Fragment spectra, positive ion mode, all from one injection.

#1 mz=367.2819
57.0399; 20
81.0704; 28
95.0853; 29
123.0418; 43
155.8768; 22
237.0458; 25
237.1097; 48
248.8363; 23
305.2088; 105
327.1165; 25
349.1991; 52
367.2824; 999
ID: Best ion formula, uncertain: C20H40NaO4+. This scan alone may not settle the call. Retention time: 278 s.

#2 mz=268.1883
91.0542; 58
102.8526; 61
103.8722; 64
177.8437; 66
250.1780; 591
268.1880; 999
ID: Neutral losses: H2O to 250.1780. Likely formula C13H27NO3 ([M+Na]+, ion C13H27NNaO3+). (p = 0.72). Retention time: 279 s.
Candidates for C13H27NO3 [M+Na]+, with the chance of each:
- O=C(O)CCNCCCCCCCCCCO (in silico), p=0.10
- something else, p=0.90

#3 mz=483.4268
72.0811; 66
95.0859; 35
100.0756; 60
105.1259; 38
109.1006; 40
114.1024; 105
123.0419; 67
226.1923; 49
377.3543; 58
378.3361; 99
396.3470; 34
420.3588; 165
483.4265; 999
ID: Likely formula C27H54N4O3 ([M+H]+, ion C27H55N4O3+). (p = 0.89). Retention time: 279 s.
Candidates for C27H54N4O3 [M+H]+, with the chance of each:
- N=C(N)NCCCCNC(=O)CCCCCCCCCCCCCCCCCCCCC(=O)O (in silico), p=0.13
- CN(C)C(=N)NCCCCNC(=O)CCCCCCCCCCCCCCCCCCC(=O)O (in silico), p=0.08
- something else, p=0.79

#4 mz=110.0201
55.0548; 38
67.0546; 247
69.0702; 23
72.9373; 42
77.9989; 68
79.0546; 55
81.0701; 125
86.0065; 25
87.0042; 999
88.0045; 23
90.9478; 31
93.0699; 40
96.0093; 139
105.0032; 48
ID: No formula scored well. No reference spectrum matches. Retention time: 282 s.

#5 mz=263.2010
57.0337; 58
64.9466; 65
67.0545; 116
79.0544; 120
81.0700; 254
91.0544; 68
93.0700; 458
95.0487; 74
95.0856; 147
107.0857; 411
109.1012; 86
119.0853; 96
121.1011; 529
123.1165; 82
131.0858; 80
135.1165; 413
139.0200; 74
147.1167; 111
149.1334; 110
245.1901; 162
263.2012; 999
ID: Neutral losses: H2O to 245.1901. A weak lead: FA 17:3;O, C17H28O3, [M+H-H2O]+. (p = 0.55). Retention time: 283 s.

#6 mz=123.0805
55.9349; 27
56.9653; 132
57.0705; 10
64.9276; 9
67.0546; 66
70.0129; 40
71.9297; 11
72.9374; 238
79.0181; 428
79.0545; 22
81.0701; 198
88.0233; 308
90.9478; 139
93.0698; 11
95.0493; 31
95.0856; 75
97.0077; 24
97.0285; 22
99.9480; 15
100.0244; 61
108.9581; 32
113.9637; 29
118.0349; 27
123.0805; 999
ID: Neutral losses: CO to 95.0856, C2H2O to 81.0701. Likely formula C8H10O ([M+H]+, ion C8H11O+). Retention time: 283 s.

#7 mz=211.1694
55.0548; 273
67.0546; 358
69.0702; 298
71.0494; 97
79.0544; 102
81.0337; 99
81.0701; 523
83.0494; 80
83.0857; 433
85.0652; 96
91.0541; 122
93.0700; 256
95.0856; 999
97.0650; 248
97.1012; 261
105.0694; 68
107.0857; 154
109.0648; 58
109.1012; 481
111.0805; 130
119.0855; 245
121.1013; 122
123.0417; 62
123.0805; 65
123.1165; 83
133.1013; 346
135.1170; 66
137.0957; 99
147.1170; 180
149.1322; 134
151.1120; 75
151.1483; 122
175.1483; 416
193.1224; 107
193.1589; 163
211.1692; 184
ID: Neutral losses: H2O to 193.1589, 2 H2O to 175.1483, C2H4O2 to 151.1483. Probably FA 13:1;O, C13H24O3, as [M+H-H2O]+. (p = 0.74). Retention time: 284 s.

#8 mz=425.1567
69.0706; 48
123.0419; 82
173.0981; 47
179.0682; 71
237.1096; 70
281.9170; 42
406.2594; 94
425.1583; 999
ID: Best ion formula, uncertain: C22H26NaO7+. (p = 0.74). Retention time: 288 s.

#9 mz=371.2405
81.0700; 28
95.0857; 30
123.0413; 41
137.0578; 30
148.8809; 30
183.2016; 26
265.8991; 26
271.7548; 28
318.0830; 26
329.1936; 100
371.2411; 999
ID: Neutral losses: C3H6 to 329.1936. Best ion formula, uncertain: C18H36NaO6+. (p = 0.87). Retention time: 288 s.

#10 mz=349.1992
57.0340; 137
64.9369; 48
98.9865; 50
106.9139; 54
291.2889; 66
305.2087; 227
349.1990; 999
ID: Neutral losses: CO2 to 305.2087. By mass alone: 57.0340 C3H5O+. No formula scored well. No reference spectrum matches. Retention time: 288 s.

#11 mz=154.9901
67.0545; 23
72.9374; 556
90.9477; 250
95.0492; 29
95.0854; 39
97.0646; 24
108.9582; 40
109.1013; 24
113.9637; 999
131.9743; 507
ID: Likely inorganic or metal-containing ion. (p = 0.80). Retention time: 289 s.

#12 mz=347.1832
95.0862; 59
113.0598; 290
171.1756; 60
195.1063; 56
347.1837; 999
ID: Best ion formula, uncertain: C18H28NaO5+. Another ion of the same compound would help confirm this. (p = 0.56). Retention time: 290 s.

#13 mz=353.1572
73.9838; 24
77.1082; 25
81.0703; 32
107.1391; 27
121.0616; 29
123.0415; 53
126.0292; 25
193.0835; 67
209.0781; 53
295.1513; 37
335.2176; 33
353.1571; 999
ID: Best ion formula, uncertain: C16H26NaO7+. (p = 0.70). Retention time: 291 s.

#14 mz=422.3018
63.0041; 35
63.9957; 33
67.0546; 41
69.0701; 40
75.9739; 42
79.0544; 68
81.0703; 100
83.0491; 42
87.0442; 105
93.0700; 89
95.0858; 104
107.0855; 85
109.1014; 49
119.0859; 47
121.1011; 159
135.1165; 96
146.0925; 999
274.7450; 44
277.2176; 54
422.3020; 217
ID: Likely formula C23H39N3O4 ([M+H]+, ion C23H40N3O4+). (p = 0.70). Retention time: 291 s.

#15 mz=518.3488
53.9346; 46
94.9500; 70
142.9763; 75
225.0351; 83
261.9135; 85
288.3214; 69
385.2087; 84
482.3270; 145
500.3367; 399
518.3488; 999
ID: Neutral losses: 2 H2O to 482.3270. Best ion formula, uncertain: C30H48NO6+. This scan alone may not settle the call. (p = 0.72). Retention time: 293 s.

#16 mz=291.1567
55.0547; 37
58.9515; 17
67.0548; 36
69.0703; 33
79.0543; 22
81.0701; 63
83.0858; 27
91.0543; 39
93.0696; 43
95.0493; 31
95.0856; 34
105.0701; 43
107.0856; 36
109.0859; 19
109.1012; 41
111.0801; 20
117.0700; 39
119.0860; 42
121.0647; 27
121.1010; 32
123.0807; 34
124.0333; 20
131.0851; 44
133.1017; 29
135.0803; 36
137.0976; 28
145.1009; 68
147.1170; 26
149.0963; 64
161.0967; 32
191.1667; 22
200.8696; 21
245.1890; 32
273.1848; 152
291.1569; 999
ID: Likely formula C15H24O4 ([M+Na]+, ion C15H24NaO4+). (p = 0.73). Retention time: 297 s.

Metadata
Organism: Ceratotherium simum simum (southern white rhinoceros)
MS platform: Q Exactive
Preparation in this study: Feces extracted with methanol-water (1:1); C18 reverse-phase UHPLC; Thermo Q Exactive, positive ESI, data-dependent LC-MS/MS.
Extract: methanol-water (1:1)
Method: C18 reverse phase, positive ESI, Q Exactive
Health: healthy
Setting: zoo
Latitude and longitude as deposited: 32.88 N, 117.23 W
Sex: female
Material: feces
Data set: SD Zoo - Rhino fecal samples 2019
Accession: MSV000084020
